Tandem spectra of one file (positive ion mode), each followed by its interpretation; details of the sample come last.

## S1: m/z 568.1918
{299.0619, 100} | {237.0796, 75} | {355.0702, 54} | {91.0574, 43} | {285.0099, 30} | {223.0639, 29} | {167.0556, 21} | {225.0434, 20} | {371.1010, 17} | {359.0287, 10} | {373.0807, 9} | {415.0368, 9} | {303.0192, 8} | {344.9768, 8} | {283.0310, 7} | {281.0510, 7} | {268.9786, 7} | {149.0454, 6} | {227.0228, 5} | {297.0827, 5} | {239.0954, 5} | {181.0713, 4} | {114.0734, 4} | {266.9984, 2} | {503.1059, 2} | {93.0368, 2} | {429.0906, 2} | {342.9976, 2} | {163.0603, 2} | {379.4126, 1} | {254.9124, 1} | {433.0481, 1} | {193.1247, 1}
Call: Reads as siloxane background ion. Retention 11.8 min.

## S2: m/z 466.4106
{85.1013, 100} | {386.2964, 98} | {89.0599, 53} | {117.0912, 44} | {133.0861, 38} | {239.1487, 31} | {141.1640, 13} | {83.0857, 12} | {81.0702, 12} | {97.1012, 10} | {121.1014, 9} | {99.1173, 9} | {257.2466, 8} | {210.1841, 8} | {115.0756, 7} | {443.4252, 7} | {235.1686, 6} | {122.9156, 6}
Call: C25H56NO6+; most likely C25H52O6 as [M+NH4]+. No structure assigned. Class: Organooxygen compounds. A better scan would help confirm this. Retention 11.5 min.
Chance of each structure for C25H52O6 [M+NH4]+: CCCCCCCCCCCCCCCOCCOCCOCCOCCOCCO, p=0.48; none of these, p=0.52
Assigned peaks: 81.0702 C6H9+; 83.0857 C6H11+; 85.1013 C6H13+; 97.1012 C7H13+; 99.1173 C7H15+; 115.0756 C6H11O2+; 117.0912 C6H13O2+; 121.1014 C9H13+; 141.1640 C10H21+; 235.1686 C15H23O2+; 239.1487 C10H23O6+

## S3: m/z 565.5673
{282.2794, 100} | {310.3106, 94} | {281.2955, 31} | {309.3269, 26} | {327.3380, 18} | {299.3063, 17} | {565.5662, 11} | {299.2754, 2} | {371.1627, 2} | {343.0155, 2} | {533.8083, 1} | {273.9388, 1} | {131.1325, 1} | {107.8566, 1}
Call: Likely N-[2-(hexadecanoylamino)ethyl]octadecanamide, CCCCCCCCCCCCCCCCCC(=O)NCCNC(=O)CCCCCCCCCCCCCCC or a close isomer (C36H72N2O2, [M+H]+). Class: Fatty Acyls. Retention 11.9 min.
Chance of each structure for C36H72N2O2 [M+H]+: N-[2-(hexadecanoylamino)ethyl]octadecanamide, CCCCCCCCCCCCCCCCCC(=O)NCCNC(=O)CCCCCCCCCCCCCCC, p=0.73; none of these, p=0.27
Assigned peaks: 281.2955 C18H37N2+; 282.2794 C18H36NO+; 299.3063 C18H39N2O+; 309.3269 C20H41N2+; 310.3106 C20H40NO+; 327.3380 C20H43N2O+; 565.5662 precursor

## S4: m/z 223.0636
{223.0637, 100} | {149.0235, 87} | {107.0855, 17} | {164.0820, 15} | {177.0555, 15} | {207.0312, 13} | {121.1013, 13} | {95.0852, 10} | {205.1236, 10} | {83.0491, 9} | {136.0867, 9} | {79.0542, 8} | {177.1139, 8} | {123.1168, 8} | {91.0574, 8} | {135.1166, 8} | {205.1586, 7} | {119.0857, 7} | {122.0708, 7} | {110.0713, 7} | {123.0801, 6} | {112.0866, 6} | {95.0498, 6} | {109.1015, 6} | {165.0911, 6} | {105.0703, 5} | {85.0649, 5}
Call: Fragments with one fitting formula: 136.0867 C7H10N3+, 119.0857 C9H11+, 110.0713 C5H8N3+, 107.0855 C8H11+, 105.0703 C8H9+, 95.0852 C7H11+, 95.0498 C6H7O+, 85.0649 C5H9O+, 83.0491 C5H7O+, 79.0542 C6H7+. Retention 11.5 min.

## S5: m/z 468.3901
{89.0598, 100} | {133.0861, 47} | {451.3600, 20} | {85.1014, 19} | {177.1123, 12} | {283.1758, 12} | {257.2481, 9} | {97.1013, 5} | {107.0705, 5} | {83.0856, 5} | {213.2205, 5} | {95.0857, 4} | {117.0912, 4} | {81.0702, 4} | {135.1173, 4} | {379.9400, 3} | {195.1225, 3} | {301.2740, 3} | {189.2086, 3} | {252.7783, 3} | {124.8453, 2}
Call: C24H54NO7+; most likely C24H50O7 as [M+NH4]+. No structure assigned. Class: Organooxygen compounds. Retention 11.6 min.
Chance of each structure for C24H50O7 [M+NH4]+: Hexaethylene glycol monododecyl ether, CCCCCCCCCCCCOCCOCCOCCOCCOCCOCCO, p=0.38; CCCCCCCCCCC(C)OCCOCCOCCOCCOCCOCCO (in silico), p=0.05; none of these, p=0.57
Assigned peaks: 81.0702 C6H9+; 83.0856 C6H11+; 85.1014 C6H13+; 95.0857 C7H11+; 97.1013 C7H13+; 107.0705 C4H11O3+; 117.0912 C6H13O2+; 213.2205 C14H29O+; 257.2481 C16H33O2+; 283.1758 C12H27O7+ (loss of C12H27N)

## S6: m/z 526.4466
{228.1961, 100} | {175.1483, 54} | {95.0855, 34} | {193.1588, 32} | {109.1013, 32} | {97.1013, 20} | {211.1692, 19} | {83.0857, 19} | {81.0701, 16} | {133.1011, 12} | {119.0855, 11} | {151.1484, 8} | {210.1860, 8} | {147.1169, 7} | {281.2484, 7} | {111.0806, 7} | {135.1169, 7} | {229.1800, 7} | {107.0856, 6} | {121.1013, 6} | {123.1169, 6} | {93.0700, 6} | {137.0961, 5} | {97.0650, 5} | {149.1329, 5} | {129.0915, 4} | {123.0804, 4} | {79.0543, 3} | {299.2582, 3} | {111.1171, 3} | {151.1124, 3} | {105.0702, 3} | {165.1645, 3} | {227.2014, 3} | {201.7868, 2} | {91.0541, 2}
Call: Composition C31H60NO5+; not identified further. Class: Carboxylic acids and derivatives. A better scan would help confirm this. Retention 11.8 min.
Assigned peaks: 81.0701 C6H9+; 83.0857 C6H11+; 93.0700 C7H9+; 95.0855 C7H11+; 97.0650 C6H9O+; 97.1013 C7H13+; 107.0856 C8H11+; 109.1013 C8H13+; 111.0806 C7H11O+; 119.0855 C9H11+; 121.1013 C9H13+; 123.1169 C9H15+; 133.1011 C10H13+; 135.1169 C10H15+; 137.0961 C9H13O+; 147.1169 C11H15+; 149.1329 C11H17+; 151.1484 C11H19+; 175.1483 C13H19+; 193.1588 C13H21O+; 210.1860 C13H24NO+; 211.1692 C13H23O2+; 228.1961 C13H26NO2+; 229.1800 C13H25O3+; 281.2484 C18H33O2+

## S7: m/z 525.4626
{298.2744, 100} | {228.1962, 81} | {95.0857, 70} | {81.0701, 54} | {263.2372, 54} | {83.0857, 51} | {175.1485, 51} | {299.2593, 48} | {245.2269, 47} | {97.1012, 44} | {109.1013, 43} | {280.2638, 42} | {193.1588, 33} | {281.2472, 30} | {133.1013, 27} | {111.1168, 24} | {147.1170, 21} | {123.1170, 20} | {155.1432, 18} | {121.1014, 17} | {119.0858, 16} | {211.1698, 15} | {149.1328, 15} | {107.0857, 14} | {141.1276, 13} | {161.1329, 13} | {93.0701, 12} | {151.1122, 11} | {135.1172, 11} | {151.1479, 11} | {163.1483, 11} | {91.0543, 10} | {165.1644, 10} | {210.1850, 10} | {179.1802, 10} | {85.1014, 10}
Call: The ion at 263.2372 would be the monomer if this is a proton-bound dimer. Tentative formulas, best first: C31H61N2O4+ 0.86. If C31H61N2O4+: main product ions: 299.2593 C18H35O3+, 298.2744 C18H36NO2+, 281.2472 C18H33O2+, 280.2638 C18H34NO+, 263.2372 C18H31O+, 245.2269 C18H29+, 228.1962 C13H26NO2+, 211.1698 C13H23O2+, 210.1850 C13H24NO+, 193.1588 C13H21O+, 179.1802 C13H23+, 175.1485 C13H19+, 165.1644 C12H21+, 163.1483 C12H19+, 161.1329 C12H17+, 155.1432 C10H19O+, 151.1479 C11H19+, 151.1122 C10H15O+, 149.1328 C11H17+, 147.1170 C11H15+, 141.1276 C9H17O+, 135.1172 C10H15+, 133.1013 C10H13+, 123.1170 C9H15+, 121.1014 C9H13+, 119.0858 C9H11+, 111.1168 C8H15+, 109.1013 C8H13+, 107.0857 C8H11+, 97.1012 C7H13+, 95.0857 C7H11+, 93.0701 C7H9+, 91.0543 C7H7+, 85.1014 C6H13+, 83.0857 C6H11+, 81.0701 C6H9+. Retention 11.5 min.

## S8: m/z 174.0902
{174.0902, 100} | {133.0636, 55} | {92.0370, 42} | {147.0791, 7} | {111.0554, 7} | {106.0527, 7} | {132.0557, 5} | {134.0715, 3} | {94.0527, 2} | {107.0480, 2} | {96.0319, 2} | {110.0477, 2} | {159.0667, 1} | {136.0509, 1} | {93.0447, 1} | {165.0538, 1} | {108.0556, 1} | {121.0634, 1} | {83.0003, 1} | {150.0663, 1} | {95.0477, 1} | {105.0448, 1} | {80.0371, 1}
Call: Neutral losses: HCN to 147.0791. Fragments with one fitting formula: 132.0557 C7H6N3+. Retention 11.6 min.

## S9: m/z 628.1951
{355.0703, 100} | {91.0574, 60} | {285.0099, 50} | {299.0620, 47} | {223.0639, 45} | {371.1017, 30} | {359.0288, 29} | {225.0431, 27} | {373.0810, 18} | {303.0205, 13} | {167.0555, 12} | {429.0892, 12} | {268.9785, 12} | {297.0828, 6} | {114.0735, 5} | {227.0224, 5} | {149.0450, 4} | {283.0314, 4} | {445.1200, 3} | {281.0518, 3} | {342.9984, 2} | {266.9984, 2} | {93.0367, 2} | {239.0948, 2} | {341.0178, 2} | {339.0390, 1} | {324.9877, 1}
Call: Reads as siloxane background ion. Retention 11.6 min.

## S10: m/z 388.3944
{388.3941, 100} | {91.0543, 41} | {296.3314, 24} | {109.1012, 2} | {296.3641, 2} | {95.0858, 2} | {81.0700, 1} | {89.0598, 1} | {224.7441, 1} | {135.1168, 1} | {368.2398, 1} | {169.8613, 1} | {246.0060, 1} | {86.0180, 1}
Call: Likely N-Benzyldimethylstearyl ammonium, CCCCCCCCCCCCCCCCCC[N+](C)(C)Cc1ccccc1 or a close isomer (C27H50N, [M]+). Class: Benzene and substituted derivatives. Retention 11.4 min.
Chance of each structure for C27H50N [M]+: N-Benzyldimethylstearyl ammonium, CCCCCCCCCCCCCCCCCC[N+](C)(C)Cc1ccccc1, p=0.74; none of these, p=0.26
Assigned peaks: 91.0543 C7H7+; 109.1012 C8H13+; 296.3314 C20H42N+ (loss of C7H8); 388.3941 precursor

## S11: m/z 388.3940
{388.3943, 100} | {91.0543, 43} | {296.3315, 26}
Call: N-Benzyldimethylstearyl ammonium, CCCCCCCCCCCCCCCCCC[N+](C)(C)Cc1ccccc1 or a close isomer (C27H50N, [M]+). Class: Benzene and substituted derivatives. Retention 11.8 min.
Chance of each structure for C27H50N [M]+: N-Benzyldimethylstearyl ammonium, CCCCCCCCCCCCCCCCCC[N+](C)(C)Cc1ccccc1, p=0.96; none of these, p=0.04
Assigned peaks: 91.0543 C7H7+; 296.3315 C20H42N+ (loss of C7H8); 388.3943 precursor

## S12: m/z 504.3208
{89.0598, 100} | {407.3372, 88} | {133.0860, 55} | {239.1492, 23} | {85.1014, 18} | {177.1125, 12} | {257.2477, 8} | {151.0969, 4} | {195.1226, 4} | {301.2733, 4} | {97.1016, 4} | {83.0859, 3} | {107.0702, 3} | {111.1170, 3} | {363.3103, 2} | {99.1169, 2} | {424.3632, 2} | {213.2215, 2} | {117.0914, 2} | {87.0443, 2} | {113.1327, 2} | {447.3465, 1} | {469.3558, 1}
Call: Likely C12-alkyl-5-ethoxy-sulfate, CCCCCCCCCCCCOCCOCCOCCOCCOCCOS(=O)(=O)O or a close isomer (C22H46O9S, [M+NH4]+). Class: Organic sulfuric acids and derivatives. Retention 11.5 min.
Chance of each structure for C22H46O9S [M+NH4]+: C12-alkyl-5-ethoxy-sulfate, CCCCCCCCCCCCOCCOCCOCCOCCOCCOS(=O)(=O)O, p=0.74; none of these, p=0.26
Assigned peaks: 85.1014 C6H13+; 89.0598 C4H9O2+; 133.0860 C6H13O3+; 151.0969 C6H15O4+; 177.1125 C8H17O4+; 239.1492 C10H23O6+; 257.2477 C16H33O2+; 407.3372 C22H47O6+ (loss of H3NO3S)

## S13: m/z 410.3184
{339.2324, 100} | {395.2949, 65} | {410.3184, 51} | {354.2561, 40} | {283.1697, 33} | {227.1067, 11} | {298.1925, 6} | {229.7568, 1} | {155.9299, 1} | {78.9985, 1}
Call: Neutral losses: C4H8 to 354.2561. Tentative formulas, best first: C24H45NO2P+ 0.08. Retention 11.9 min.

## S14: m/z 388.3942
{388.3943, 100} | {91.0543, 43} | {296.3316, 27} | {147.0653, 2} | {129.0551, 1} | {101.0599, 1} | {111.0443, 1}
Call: Likely N-Benzyldimethylstearyl ammonium, CCCCCCCCCCCCCCCCCC[N+](C)(C)Cc1ccccc1 or a close isomer (C27H50N, [M]+). Class: Benzene and substituted derivatives. Retention 11.9 min.
Chance of each structure for C27H50N [M]+: N-Benzyldimethylstearyl ammonium, CCCCCCCCCCCCCCCCCC[N+](C)(C)Cc1ccccc1, p=0.86; none of these, p=0.14
Assigned peaks: 91.0543 C7H7+; 296.3316 C20H42N+ (loss of C7H8); 388.3943 precursor

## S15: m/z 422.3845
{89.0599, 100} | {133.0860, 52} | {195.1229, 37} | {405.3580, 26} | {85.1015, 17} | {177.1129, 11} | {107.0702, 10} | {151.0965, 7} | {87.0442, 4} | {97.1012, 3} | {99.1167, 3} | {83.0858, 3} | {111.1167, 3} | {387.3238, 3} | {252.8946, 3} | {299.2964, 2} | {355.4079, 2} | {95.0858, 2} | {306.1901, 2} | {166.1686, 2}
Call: [M+NH4]+ of C23H48O5; a weak lead is 2-[2-[2-(2-pentadecoxyethoxy)ethoxy]ethoxy]ethanol, CCCCCCCCCCCCCCCOCCOCCOCCOCCO or something close to it. Class: Organooxygen compounds. Retention 11.6 min.
Chance of each structure for C23H48O5 [M+NH4]+: 2-[2-[2-(2-pentadecoxyethoxy)ethoxy]ethoxy]ethanol, CCCCCCCCCCCCCCCOCCOCCOCCOCCO, p=0.52; none of these, p=0.48
Assigned peaks: 85.1015 C6H13+; 107.0702 C4H11O3+; 151.0965 C6H15O4+; 195.1229 C8H19O5+; 405.3580 C23H49O5+ (loss of NH3)

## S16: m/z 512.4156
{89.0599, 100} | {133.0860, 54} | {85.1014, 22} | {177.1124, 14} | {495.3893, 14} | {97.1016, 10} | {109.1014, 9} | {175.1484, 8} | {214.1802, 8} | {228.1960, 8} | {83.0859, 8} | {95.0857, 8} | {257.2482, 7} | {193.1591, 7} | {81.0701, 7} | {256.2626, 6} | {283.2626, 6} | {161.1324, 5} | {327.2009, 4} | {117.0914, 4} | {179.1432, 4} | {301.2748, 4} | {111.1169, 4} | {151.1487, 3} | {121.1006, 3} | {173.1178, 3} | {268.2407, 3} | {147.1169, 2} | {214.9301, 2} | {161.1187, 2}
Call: [M+NH4]+ of C26H54O8; a weak lead is Dodecylheptaglycol, CCCCCCCCCCCCOCCOCCOCCOCCOCCOCCOCCO or something close to it. Class: Organooxygen compounds. Retention 11.6 min.
Chance of each structure for C26H54O8 [M+NH4]+: Dodecylheptaglycol, CCCCCCCCCCCCOCCOCCOCCOCCOCCOCCOCCO, p=0.67; none of these, p=0.33
Assigned peaks: 81.0701 C6H9+; 83.0859 C6H11+; 85.1014 C6H13+; 89.0599 C4H9O2+; 95.0857 C7H11+; 97.1016 C7H13+; 109.1014 C8H13+; 117.0914 C6H13O2+; 133.0860 C6H13O3+; 161.1324 C12H17+; 175.1484 C13H19+; 177.1124 C8H17O4+; 179.1432 C12H19O+; 193.1591 C13H21O+; 214.1802 C12H24NO2+; 228.1960 C13H26NO2+; 257.2482 C16H33O2+; 327.2009 C14H31O8+ (loss of C12H27N); 495.3893 C26H55O8+ (loss of NH3)

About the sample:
Source given for the study: environmental samples
Mass spectrometer: Q Exactive
Extract: solid phase extraction (PPL), methanol
Method: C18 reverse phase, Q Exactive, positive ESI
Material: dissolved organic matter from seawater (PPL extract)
Data set: Lab ETNP 2017 and 2018
MassIVE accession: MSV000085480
